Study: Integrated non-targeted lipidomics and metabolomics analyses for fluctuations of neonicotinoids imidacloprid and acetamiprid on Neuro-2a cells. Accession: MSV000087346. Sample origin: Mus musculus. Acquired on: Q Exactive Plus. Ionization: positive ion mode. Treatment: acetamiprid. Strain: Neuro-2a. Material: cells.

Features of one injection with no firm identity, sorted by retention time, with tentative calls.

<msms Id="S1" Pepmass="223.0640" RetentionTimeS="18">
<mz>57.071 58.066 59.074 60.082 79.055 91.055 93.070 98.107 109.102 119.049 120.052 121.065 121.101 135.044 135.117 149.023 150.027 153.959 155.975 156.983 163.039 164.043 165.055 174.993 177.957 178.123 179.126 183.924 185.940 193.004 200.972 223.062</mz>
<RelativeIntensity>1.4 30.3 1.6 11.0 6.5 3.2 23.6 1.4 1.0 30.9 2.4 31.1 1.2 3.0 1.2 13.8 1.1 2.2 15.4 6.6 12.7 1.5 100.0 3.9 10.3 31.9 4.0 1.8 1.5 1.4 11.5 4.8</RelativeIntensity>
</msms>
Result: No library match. No confident formula. Small ions: 121.065 C8H9O+, 93.070 C7H9+, 79.055 C6H7+, 58.066 C3H8N+.

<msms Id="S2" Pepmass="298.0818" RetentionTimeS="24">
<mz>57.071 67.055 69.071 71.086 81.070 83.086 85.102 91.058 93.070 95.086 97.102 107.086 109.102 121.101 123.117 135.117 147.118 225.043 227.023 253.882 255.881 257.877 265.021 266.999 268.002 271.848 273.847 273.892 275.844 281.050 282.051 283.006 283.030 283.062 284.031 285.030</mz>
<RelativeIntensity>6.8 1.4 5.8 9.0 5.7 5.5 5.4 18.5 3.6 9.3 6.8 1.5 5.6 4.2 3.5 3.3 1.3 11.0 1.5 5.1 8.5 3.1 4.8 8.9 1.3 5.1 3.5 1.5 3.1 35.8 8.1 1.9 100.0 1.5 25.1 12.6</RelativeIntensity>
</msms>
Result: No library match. No confident formula. Small ions: 97.102 C7H13+, 95.086 C7H11+, 85.102 C6H13+, 83.086 C6H11+, 81.070 C6H9+.

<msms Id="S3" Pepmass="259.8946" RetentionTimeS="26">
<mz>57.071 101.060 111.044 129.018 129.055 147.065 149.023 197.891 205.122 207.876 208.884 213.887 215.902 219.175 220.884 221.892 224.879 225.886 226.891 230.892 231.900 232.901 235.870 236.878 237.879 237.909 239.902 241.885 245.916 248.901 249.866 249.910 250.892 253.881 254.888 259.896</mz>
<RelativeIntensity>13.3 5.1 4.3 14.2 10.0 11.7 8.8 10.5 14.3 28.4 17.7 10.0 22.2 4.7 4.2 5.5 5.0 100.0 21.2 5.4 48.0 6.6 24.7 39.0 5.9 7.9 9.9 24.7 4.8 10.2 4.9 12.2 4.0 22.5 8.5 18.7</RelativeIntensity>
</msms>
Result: Likely inorganic or metal-containing ion.

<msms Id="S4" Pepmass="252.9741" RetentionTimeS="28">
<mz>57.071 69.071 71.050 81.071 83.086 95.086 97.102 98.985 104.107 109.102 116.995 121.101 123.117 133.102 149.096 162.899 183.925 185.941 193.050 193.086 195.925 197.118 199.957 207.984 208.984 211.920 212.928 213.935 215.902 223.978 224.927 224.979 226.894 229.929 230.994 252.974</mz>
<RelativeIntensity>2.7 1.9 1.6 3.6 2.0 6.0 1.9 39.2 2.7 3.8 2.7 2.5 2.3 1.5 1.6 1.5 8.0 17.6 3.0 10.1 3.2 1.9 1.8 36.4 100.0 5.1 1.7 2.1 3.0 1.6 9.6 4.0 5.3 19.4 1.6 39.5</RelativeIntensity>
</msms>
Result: Likely inorganic or metal-containing ion.

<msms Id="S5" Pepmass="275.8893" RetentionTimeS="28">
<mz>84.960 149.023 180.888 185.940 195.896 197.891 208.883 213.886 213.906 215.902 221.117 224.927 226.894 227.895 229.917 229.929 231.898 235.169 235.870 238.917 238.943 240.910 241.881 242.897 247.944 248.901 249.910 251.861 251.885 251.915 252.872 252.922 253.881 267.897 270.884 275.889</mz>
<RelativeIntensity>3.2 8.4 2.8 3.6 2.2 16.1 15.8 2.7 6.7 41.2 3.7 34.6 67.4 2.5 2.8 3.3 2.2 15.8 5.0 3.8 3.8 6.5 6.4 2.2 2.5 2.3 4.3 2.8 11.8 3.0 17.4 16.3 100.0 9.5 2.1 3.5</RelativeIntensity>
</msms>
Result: Likely inorganic or metal-containing ion.

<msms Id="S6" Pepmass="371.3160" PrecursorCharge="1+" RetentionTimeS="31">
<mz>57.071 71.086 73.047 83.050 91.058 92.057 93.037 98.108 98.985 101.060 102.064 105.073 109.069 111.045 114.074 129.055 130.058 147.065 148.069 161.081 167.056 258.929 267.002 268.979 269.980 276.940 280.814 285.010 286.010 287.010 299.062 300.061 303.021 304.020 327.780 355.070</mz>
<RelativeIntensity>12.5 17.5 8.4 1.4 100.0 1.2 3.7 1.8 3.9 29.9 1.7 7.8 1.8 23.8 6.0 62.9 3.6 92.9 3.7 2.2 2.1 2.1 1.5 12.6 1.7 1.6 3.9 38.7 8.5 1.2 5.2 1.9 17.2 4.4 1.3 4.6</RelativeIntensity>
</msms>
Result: Ion formula C22H43O4+; adduct and structure open.
Fragment ions: 147.065: C6H11O4+ | 129.055: C6H9O3+ | 111.045: C6H7O2+ | 101.060: C5H9O2+ | 71.086: C5H11+ | 57.071: C4H9+

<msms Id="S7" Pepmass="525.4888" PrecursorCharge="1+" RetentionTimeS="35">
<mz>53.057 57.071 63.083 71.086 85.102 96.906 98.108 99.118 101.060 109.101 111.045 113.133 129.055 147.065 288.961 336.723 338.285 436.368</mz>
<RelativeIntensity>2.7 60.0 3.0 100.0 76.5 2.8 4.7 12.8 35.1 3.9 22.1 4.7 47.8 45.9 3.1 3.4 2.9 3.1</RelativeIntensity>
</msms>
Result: Best ion formula, uncertain: C33H65O4+.
Fragment ions: 147.065: C6H11O4+ | 129.055: C6H9O3+ | 113.133: C8H17+ | 111.045: C6H7O2+ | 101.060: C5H9O2+ | 99.118: C7H15+ | 85.102: C6H13+ | 71.086: C5H11+ | 57.071: C4H9+

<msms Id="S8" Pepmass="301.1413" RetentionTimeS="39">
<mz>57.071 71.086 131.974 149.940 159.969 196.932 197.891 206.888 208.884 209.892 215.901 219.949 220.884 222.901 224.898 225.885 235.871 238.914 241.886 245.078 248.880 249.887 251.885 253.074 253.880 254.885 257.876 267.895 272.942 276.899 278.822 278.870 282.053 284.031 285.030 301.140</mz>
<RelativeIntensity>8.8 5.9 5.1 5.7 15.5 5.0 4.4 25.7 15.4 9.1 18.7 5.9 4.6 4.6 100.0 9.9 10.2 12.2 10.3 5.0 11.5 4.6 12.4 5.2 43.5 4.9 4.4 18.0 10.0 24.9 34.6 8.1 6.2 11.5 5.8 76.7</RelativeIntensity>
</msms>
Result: Best ion formula, uncertain: C16H22NaO4+. A better scan would help confirm this.

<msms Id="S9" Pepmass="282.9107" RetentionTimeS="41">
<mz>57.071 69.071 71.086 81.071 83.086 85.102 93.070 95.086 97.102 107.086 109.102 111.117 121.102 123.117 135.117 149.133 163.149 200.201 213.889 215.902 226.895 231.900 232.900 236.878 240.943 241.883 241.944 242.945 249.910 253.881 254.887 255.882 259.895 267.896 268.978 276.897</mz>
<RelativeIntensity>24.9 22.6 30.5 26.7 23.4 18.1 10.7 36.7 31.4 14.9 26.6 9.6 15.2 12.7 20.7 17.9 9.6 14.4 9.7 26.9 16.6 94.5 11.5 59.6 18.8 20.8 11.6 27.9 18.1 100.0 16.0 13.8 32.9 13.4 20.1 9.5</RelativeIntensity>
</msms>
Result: Likely inorganic or metal-containing ion.

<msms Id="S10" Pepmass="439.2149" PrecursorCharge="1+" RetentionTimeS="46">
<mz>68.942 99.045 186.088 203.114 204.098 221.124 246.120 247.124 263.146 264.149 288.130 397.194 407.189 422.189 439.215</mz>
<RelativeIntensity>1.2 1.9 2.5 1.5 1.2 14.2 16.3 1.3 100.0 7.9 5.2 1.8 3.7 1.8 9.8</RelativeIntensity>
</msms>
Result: Likely formula C15H30N6O9 ([M+H]+, ion C15H31N6O9+).
Fragment ions: 439.215: precursor | 263.146: C8H19N6O4+ | 246.120: C8H16N5O4+ | 221.124: C7H17N4O4+

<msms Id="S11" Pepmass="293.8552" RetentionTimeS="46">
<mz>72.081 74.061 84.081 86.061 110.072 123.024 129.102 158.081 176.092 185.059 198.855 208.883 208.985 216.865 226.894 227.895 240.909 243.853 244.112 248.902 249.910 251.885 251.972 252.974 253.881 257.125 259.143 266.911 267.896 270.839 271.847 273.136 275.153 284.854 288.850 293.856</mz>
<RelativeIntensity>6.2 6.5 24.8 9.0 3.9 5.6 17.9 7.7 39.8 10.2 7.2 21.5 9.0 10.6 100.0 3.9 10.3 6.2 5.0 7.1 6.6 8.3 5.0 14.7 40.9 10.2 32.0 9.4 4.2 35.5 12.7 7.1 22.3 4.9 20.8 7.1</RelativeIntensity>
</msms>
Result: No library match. No confident formula. Small ions: 86.061 C4H8NO+, 84.081 C5H10N+, 74.061 C3H8NO+, 72.081 C4H10N+. Commonly read as 84.081 (lysine or pipecolate immonium), though other structures fit.

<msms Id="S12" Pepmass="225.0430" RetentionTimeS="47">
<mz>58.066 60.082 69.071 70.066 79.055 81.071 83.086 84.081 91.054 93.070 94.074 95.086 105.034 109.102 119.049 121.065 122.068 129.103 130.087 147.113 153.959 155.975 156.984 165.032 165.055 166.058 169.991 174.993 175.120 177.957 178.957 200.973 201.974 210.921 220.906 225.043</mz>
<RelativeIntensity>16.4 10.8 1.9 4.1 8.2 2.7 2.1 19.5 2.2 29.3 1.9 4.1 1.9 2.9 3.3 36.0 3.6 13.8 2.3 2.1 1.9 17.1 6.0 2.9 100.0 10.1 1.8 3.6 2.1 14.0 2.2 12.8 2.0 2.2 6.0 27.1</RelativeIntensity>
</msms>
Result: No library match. No confident formula. Small ions: 121.065 C8H9O+, 93.070 C7H9+, 79.055 C6H7+.

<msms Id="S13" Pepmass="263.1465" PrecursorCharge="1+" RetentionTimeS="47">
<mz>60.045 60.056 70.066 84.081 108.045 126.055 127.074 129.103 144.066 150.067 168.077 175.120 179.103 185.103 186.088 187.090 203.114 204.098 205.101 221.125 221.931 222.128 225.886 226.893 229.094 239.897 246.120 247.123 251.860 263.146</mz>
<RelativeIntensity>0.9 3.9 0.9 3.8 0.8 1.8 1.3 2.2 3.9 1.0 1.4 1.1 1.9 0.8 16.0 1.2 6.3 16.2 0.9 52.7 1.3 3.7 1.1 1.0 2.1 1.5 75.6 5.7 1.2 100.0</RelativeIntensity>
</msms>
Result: Tentatively Streptidine, NC(N)=NC1C(O)C(O)C(O)C(N=C(N)N)C1O (C8H18N6O4, [M+H]+).
Fragment ions: 263.146: precursor | 246.120: C8H16N5O4+ (loss of NH3) | 221.125: C7H17N4O4+ (loss of CH2N2) | 204.098: C7H14N3O4+ (loss of CH5N3) | 203.114: C7H15N4O3+ (loss of CH4N2O) | 186.088: C7H12N3O3+ (loss of CH7N3O) | 84.081: C5H10N+
Chance of each structure for C8H18N6O4 [M+H]+: 53% Streptidine, NC(N)=NC1C(O)C(O)C(O)C(N=C(N)N)C1O | 5% NN=CNC1C(O)C(O)C(O)C(N=C(N)N)C1O | 42% something else

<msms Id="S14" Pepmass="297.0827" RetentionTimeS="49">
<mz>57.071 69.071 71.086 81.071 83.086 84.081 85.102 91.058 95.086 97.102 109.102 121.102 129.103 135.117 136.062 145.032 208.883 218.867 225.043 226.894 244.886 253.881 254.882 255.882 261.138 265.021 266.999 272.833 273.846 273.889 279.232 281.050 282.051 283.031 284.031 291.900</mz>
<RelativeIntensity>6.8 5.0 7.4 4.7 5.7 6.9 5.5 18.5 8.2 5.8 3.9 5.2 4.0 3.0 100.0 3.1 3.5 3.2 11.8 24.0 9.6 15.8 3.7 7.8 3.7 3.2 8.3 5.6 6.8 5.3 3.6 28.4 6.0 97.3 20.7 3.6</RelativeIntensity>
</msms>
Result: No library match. No confident formula. Small ions: 136.062 C5H6N5+, 95.086 C7H11+, 85.102 C6H13+, 84.081 C5H10N+, 83.086 C6H11+, 71.086 C5H11+. Commonly read as 136.062 (protonated adenine), though other structures fit.

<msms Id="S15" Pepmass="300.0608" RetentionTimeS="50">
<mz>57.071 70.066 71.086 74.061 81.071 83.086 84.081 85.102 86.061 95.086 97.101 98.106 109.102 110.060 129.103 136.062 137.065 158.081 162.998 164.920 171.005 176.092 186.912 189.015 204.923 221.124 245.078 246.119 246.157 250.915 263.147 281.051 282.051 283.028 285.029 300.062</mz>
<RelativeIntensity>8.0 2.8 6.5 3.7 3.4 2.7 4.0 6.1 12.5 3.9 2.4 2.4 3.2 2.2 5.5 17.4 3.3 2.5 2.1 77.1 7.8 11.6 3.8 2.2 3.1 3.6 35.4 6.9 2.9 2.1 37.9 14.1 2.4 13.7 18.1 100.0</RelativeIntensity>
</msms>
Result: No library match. No confident formula. Small ions: 95.086 C7H11+, 86.061 C4H8NO+, 85.102 C6H13+, 84.081 C5H10N+, 71.086 C5H11+, 57.071 C4H9+.

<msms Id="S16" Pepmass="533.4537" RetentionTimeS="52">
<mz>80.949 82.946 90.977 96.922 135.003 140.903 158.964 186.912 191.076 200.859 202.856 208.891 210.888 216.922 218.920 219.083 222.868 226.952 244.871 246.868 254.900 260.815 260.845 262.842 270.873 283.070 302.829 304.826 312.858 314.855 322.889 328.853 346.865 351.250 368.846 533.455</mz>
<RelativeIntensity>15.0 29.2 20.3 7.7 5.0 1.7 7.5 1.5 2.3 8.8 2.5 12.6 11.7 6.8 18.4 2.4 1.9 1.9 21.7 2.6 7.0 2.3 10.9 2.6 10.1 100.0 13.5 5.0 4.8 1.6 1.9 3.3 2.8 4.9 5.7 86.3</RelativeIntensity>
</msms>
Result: Ion formula C32H62NaO4+; adduct and structure open. This ion alone may not settle the call. Some main peaks are unassigned, so the spectrum may be mixed.
